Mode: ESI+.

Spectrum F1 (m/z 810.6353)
95.0854 8 C7H11+
109.1012 5 C8H13+
121.1014 4 C9H13+
146.9821 17
184.0736 33 C5H15NO4P+
264.2691 22 C18H34N+
337.2743 100 C21H37O3+
338.2776 8
339.2897 13 C21H39O3+
365.3053 6 C23H41O3+
376.3947 8 C26H50N+
392.2930 6 C20H43NO4P+
393.3367 5 C25H45O3+
419.3528 32 C27H47O3+
421.3684 4 C27H49O3+
474.3714 19 C26H53NO4P+
605.5464 6
627.5302 10
669.6191 7 C45H81O3+
-> Best ion formula, uncertain: C47H89NO7P+. (p = 0.59). Eluted at 63.7 min.

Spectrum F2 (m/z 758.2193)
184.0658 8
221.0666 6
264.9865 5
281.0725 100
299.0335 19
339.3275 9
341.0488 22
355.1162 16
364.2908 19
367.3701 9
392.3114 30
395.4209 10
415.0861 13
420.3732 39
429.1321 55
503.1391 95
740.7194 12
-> Likely siloxane background ion. This scan alone may not settle the call. (p = 0.93). Eluted at 63.7 min.

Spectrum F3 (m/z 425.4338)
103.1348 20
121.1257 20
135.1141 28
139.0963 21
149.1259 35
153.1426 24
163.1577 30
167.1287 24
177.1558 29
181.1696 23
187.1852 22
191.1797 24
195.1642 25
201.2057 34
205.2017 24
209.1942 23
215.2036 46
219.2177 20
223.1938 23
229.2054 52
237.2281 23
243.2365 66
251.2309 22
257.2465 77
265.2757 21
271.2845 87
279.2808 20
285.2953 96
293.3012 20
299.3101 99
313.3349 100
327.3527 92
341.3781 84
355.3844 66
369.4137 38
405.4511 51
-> Best ion formula, uncertain: C28H57O2+. Much of the strong signal is not assigned to this ion. Eluted at 63.7 min.

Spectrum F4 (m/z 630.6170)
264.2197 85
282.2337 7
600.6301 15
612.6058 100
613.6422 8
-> Composition C42H80NO2+; not identified further. This scan alone may not settle the call. Eluted at 64.0 min.

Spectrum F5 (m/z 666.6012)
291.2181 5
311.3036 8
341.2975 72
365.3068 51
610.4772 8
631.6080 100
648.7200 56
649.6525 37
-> Best ion formula, uncertain: C41H80NO5+. Much of the strong signal is not assigned to this ion. Eluted at 63.9 min.

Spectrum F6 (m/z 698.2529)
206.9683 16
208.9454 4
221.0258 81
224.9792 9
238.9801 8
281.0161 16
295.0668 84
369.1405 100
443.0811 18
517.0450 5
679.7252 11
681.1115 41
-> Likely siloxane background ion. This scan alone may not settle the call. (p = 0.93). Eluted at 63.9 min.

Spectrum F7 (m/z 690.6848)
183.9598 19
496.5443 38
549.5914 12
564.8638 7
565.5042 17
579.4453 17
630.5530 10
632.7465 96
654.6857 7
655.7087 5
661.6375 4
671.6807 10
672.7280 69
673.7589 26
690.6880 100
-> Likely inorganic or metal-containing ion. (p = 0.65). Eluted at 64.1 min.

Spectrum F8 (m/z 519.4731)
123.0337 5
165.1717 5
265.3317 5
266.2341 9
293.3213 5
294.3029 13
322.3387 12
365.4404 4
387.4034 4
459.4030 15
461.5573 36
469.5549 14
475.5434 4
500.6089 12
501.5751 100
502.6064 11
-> Best ion formula, uncertain: C32H64NaO3+. This ion alone may not settle the call. Eluted at 63.7 min.

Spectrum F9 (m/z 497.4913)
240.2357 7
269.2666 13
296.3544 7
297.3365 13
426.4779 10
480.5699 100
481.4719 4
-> Best ion formula, uncertain: C32H65O3+. This scan alone may not settle the call. Much of the strong signal is not assigned to this ion. Eluted at 63.8 min.

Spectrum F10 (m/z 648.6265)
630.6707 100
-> Composition C42H82NO3+; not identified further. This scan alone may not settle the call. Much of the strong signal is not assigned to this ion. Eluted at 63.7 min.

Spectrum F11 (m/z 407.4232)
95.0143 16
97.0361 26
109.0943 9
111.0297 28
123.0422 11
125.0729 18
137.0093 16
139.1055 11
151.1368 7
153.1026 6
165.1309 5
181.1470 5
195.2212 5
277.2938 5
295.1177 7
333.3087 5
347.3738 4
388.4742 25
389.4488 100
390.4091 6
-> Composition C28H55O+; not identified further. This scan alone may not settle the call. Much of the strong signal is not assigned to this ion. Eluted at 63.9 min.

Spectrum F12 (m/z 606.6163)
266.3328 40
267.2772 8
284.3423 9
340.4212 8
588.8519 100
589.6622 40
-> Composition C40H80NO2+; not identified further. This scan alone may not settle the call. Much of the strong signal is not assigned to this ion. Eluted at 64.1 min.

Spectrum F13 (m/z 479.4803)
95.0854 13 C7H11+
97.1011 11 C7H13+
103.0753 3 C5H11O2+
109.1012 10 C8H13+
111.1169 7 C8H15+
121.1013 3 C9H13+
123.1169 7 C9H15+
125.0962 3 C8H13O+
125.1327 3 C9H17+
135.1170 4 C10H15+
137.1327 4 C10H17+
139.1120 4 C9H15O+
149.1327 4 C11H17+
153.1277 4 C10H17O+
163.1484 3 C12H19+
167.1433 3 C11H19O+
177.1640 2 C13H21+
181.1590 2 C12H21O+
405.4100 3 C28H53O+
407.4256 2 C28H55O+
425.4358 53 C28H57O2+
426.4394 12
479.4831 100 precursor
-> Best ion formula, uncertain: C32H63O2+. (p = 0.58). Eluted at 63.7 min.

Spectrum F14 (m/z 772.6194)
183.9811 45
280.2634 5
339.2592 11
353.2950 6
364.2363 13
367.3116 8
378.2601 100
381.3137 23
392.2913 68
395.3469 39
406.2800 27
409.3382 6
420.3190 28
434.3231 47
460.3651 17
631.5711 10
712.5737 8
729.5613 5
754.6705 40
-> Best ion formula, uncertain: C44H87NO7P+. Eluted at 64.0 min.

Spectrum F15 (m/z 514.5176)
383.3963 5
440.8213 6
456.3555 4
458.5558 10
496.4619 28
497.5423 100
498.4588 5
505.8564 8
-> Best ion formula, uncertain: C32H68NO3+. This scan alone may not settle the call. Much of the strong signal is not assigned to this ion. Eluted at 63.8 min.

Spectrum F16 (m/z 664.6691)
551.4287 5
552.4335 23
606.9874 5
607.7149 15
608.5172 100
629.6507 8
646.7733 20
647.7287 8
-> Likely inorganic or metal-containing ion. This scan alone may not settle the call. (p = 0.78). Eluted at 64.1 min.

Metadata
Source: Homo sapiens
Acquired on: LTQ Orbitrap Velos
Study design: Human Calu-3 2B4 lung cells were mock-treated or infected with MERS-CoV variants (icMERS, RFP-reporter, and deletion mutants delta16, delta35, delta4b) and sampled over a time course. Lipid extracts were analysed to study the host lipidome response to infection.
Method: lipidomics, positive mode
Time: 12 hours
Material: Calu-3 2B4 cells
Treatment: MERS-CoV delta16 mutant infection
Study: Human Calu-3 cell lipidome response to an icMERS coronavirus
